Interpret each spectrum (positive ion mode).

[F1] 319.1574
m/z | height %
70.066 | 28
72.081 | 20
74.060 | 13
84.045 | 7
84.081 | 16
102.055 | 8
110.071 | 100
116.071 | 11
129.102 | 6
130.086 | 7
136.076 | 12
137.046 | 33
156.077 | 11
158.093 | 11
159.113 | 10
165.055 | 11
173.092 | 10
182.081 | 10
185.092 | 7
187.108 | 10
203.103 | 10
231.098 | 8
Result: Low-mass fragments fit 116.071 C5H10NO2+, 102.055 C4H8NO2+, 84.081 C5H10N+, 84.045 C4H6NO+, 74.060 C3H8NO+, 72.081 C4H10N+, 70.066 C4H8N+. Commonly read as 84.081 (lysine or pipecolate immonium), 70.066 (proline immonium), though other structures fit. Eluted at 21 s.

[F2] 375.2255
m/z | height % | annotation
70.066 | 32 | C4H8N+
72.081 | 51 | C4H10N+
84.045 | 17 | C4H6NO+
84.081 | 100 | C5H10N+
86.097 | 88 | C5H12N+
102.055 | 14 | C4H8NO2+
110.071 | 15 | C5H8N3+
129.102 | 76 | C6H13N2O+
130.050 | 19 | C5H8NO3+
130.086 | 75 | C6H12NO2+
132.102 | 11 | C6H14NO2+
133.061 | 17 | C4H9N2O3+
147.077 | 23 | C5H11N2O3+
147.113 | 94 | C6H15N2O2+
148.061 | 14 | C5H10NO4+
183.113 | 17 | C9H15N2O2+
200.139 | 12 | C9H18N3O2+
201.124 | 84 | C9H17N2O3+
215.140 | 10 | C10H19N2O3+
229.118 | 18 | C10H17N2O4+
260.197 | 36 | C12H26N3O3+
375.226 | 44 | C16H31N4O6+ precursor
Result: [M+H]+ of C16H30N4O6; a weak lead is glutamylvalyllysine, CC(C)C(NC(=O)C(N)CCC(=O)O)C(=O)NC(CCCCN)C(=O)O or something close to it. Estimated probability 0.52. Eluted at 23 s.

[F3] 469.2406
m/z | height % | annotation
70.066 | 13 | C4H8N+
72.081 | 24 | C4H10N+
81.034 | 4 | C5H5O+
84.081 | 8 | C5H10N+
86.097 | 7 | C5H12N+
110.071 | 12 | C5H8N3+
116.071 | 3 | 
120.081 | 4 | 
129.102 | 5 | C6H13N2O+
136.076 | 10 | C8H10NO+
137.046 | 100 | C5H5N4O+
138.050 | 4 | 
182.081 | 4 | 
187.108 | 3 | 
201.123 | 3 | 
217.155 | 12 | C10H21N2O3+
Result: Ion formula probably C20H33N6O7+. This spectrum alone may not be enough to confirm it. Estimated probability 0.66. Eluted at 29 s.
Structure candidates for C20H32N6O7 [M+H]+, most likely first: CC(C)CC(NC(=O)C(C)NC(=O)C(CCC(=O)O)NC(=O)C(N)Cc1cnc[nH]1)C(=O)O (in silico) (0.07); CCC(C)C(NC(=O)C(C)NC(=O)C(CCC(=O)O)NC(=O)C(N)Cc1cnc[nH]1)C(=O)O (in silico) (0.04); other (0.89)

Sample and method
Species: Mus musculus
MS platform: Q Exactive
Study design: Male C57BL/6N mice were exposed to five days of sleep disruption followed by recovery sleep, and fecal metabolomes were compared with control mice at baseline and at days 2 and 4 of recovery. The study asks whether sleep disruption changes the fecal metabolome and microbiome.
Strain: C57BL/6N
Method: C18 UHPLC, Q Exactive, positive mode
Material: feces
Data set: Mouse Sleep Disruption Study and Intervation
